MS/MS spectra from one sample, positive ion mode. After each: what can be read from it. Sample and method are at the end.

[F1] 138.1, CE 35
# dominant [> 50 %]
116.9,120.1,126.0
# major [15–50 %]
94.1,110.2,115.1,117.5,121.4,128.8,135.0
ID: Ion formula probably C7H8NO2+. The call may need more than this one scan. Observed at 443 s.

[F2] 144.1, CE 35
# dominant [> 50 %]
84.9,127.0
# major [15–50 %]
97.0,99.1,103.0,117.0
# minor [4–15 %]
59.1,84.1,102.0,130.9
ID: Ion formula probably C7H14NO2+. The call may need more than this one scan. Observed at 444 s.

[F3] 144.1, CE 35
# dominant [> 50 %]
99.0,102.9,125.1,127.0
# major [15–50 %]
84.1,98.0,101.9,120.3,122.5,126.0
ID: Ion formula probably C7H14NO2+. The call may need more than this one scan. Observed at 444 s.

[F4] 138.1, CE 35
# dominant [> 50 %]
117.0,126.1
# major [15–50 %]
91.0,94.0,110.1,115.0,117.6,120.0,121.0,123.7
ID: Ion formula probably C7H8NO2+. The call may need more than this one scan. Observed at 445 s.

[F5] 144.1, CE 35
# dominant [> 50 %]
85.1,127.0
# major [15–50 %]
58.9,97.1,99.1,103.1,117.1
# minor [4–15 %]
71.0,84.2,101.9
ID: Ion formula probably C7H14NO2+. The call may need more than this one scan. Observed at 445 s.

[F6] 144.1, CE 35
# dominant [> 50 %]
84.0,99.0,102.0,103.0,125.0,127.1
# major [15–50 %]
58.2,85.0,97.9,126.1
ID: Ion formula probably C7H14NO2+. The call may need more than this one scan. Observed at 446 s.

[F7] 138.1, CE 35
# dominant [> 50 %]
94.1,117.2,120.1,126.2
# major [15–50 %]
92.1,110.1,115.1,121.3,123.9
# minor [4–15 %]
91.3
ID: Ion formula probably C7H8NO2+. The call may need more than this one scan. Observed at 447 s.

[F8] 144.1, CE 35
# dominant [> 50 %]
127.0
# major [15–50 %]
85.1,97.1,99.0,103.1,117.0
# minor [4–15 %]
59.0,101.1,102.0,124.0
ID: Ion formula probably C7H14NO2+. The call may need more than this one scan. Observed at 447 s.

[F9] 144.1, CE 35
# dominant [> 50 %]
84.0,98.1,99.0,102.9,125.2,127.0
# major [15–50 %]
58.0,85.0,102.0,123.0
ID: Ion formula probably C7H14NO2+. The call may need more than this one scan. Observed at 448 s.

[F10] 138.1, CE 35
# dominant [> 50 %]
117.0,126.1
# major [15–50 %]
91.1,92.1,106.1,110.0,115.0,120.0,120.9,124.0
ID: Ion formula probably C7H8NO2+. The call may need more than this one scan. Observed at 448 s.

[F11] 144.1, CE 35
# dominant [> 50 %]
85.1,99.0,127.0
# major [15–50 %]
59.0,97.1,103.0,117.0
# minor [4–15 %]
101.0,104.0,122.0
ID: Ion formula probably C7H14NO2+. The call may need more than this one scan. Observed at 448 s.

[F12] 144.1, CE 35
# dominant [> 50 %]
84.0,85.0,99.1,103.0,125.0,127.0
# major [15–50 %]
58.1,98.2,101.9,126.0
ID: Ion formula probably C7H14NO2+. The call may need more than this one scan. Observed at 449 s.

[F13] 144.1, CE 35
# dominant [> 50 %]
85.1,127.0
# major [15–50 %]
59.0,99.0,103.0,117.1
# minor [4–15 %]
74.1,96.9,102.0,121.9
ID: Ion formula probably C7H14NO2+. The call may need more than this one scan. Observed at 450 s.

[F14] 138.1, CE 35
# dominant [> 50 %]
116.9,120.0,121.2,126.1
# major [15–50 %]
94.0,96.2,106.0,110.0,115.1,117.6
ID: Ion formula probably C7H8NO2+. The call may need more than this one scan. Observed at 450 s.

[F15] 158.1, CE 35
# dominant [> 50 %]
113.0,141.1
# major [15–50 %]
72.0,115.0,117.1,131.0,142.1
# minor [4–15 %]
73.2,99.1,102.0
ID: Ion formula probably C8H16NO2+. The call may need more than this one scan. Observed at 450 s.

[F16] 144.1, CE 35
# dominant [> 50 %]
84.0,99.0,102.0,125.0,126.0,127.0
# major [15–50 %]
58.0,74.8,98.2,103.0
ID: Ion formula probably C7H14NO2+. The call may need more than this one scan. Observed at 451 s.

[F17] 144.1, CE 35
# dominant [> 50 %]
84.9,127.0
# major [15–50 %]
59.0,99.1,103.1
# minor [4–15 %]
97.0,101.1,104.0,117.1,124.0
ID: Ion formula probably C7H14NO2+. The call may need more than this one scan. Observed at 451 s.

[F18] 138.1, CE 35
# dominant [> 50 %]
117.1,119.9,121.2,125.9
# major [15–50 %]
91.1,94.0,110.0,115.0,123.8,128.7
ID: Ion formula probably C7H8NO2+. The call may need more than this one scan. Observed at 451 s.

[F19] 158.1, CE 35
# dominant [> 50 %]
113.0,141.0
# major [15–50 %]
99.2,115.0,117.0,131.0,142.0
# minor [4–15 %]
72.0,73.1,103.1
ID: Ion formula probably C8H16NO2+. The call may need more than this one scan. Observed at 452 s.

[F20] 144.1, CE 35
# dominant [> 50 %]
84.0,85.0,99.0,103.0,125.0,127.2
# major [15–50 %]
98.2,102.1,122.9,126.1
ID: Ion formula probably C7H14NO2+. The call may need more than this one scan. Observed at 452 s.

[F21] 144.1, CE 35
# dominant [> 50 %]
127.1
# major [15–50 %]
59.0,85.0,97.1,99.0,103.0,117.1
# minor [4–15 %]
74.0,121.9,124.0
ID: Ion formula probably C7H14NO2+. The call may need more than this one scan. Observed at 453 s.

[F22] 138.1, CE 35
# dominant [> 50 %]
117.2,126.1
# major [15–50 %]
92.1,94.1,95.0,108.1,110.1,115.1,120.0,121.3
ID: Ion formula probably C7H8NO2+. The call may need more than this one scan. Observed at 453 s.

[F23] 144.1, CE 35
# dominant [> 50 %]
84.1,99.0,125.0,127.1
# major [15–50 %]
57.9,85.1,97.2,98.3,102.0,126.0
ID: Ion formula probably C7H14NO2+. The call may need more than this one scan. Observed at 454 s.

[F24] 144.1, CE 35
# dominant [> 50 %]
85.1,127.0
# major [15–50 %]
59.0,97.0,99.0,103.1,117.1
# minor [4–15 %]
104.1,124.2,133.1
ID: Ion formula probably C7H14NO2+. The call may need more than this one scan. Observed at 454 s.

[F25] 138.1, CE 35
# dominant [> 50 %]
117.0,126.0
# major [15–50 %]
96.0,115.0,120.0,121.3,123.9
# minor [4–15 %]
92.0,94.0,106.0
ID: Ion formula probably C7H8NO2+. The call may need more than this one scan. Observed at 455 s.

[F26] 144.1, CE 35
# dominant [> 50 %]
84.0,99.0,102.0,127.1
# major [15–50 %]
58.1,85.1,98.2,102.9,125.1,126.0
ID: Ion formula probably C7H14NO2+. The call may need more than this one scan. Observed at 456 s.

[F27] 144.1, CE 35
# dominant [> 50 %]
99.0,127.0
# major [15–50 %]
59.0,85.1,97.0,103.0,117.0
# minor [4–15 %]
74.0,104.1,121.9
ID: Ion formula probably C7H14NO2+. The call may need more than this one scan. Observed at 456 s.

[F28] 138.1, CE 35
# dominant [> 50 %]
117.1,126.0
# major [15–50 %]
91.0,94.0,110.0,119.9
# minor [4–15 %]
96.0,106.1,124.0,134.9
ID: Ion formula probably C7H8NO2+. The call may need more than this one scan. Observed at 456 s.

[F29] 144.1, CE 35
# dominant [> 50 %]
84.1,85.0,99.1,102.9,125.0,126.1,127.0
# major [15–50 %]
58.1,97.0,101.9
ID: Ion formula probably C7H14NO2+. The call may need more than this one scan. Observed at 457 s.

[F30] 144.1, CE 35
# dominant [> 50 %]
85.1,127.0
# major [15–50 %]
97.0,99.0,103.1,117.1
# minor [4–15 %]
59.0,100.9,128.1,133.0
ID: Ion formula probably C7H14NO2+. The call may need more than this one scan. Observed at 458 s.

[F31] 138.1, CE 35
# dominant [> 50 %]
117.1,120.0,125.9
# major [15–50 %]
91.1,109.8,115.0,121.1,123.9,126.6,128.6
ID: Ion formula probably C7H8NO2+. The call may need more than this one scan. Observed at 458 s.

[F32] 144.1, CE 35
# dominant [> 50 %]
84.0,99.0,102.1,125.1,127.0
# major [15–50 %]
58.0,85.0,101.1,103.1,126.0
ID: Ion formula probably C7H14NO2+. The call may need more than this one scan. Observed at 459 s.

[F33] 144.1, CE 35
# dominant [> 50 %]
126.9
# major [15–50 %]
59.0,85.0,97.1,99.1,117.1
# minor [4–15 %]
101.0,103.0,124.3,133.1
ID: Ion formula probably C7H14NO2+. The call may need more than this one scan. Observed at 459 s.

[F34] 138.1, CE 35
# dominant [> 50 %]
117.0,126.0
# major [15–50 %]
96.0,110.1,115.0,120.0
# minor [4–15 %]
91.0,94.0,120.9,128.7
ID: Ion formula probably C7H8NO2+. The call may need more than this one scan. Observed at 460 s.

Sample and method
Listed for the study as a whole: Medicago truncatula, blank sample
Acquired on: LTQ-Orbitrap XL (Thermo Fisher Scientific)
Run details: cultivar: Jemalong A17; organism: Medicago truncatula; treatment: 15N-labeled
Title: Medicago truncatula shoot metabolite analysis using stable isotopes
